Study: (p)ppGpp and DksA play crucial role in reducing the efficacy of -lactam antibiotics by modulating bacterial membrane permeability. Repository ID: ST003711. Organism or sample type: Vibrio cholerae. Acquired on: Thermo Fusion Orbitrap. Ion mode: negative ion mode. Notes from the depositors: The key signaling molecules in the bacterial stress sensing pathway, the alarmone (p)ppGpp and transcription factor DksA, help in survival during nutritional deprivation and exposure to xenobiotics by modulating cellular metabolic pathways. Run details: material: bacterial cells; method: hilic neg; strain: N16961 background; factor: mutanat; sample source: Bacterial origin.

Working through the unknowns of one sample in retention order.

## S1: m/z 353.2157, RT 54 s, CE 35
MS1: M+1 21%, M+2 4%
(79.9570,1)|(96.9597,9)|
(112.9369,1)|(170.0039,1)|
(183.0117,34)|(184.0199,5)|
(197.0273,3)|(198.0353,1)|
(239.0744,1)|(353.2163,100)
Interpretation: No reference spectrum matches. Tentative formulas, best first: C20H33O3S- (68% of fragment height). If right, neutral C20H34O3S, [M-H]-. If C20H33O3S-: fragment formulas: 197.0273 C9H9O3S-, 183.0117 C8H7O3S-.

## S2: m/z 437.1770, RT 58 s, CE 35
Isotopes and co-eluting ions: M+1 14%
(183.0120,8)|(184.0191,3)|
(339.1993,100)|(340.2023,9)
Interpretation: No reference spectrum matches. Tentative formulas, best first: C19H34O7PS- (66% of fragment height). Neutral losses: H3PO4 to 339.1993.

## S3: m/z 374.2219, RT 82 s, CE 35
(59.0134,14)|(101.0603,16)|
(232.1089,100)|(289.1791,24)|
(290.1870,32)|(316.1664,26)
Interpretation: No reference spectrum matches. No confident formula. The spectrum may be mixed.
